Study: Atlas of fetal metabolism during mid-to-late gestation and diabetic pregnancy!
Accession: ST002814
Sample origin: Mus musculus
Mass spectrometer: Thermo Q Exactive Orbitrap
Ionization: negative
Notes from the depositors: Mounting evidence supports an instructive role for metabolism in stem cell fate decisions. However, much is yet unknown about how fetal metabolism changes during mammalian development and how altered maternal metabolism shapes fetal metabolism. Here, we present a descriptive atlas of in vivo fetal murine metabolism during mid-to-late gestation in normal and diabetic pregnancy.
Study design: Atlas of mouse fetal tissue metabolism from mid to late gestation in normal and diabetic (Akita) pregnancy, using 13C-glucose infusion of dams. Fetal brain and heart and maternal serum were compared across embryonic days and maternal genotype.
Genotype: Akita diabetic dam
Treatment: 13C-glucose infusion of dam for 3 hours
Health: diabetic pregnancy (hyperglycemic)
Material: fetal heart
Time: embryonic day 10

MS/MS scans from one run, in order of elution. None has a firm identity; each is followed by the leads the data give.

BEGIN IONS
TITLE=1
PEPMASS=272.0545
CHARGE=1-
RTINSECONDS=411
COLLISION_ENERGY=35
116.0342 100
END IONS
Ion formula probably C8H15ClNO7-.

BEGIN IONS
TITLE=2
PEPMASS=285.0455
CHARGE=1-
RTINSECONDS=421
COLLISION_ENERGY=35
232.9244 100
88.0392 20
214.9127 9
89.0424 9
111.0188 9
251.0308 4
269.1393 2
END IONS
Likely inorganic or metal-containing ion.

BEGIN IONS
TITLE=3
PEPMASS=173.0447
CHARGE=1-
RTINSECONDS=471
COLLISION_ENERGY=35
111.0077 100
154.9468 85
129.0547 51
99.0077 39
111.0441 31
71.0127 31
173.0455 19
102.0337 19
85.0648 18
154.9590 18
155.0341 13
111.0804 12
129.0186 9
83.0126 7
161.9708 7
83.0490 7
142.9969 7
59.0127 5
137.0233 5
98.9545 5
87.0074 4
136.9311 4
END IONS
Ion formula probably C7H9O5-. This spectrum alone may not be enough to confirm it. The spectrum may be mixed.
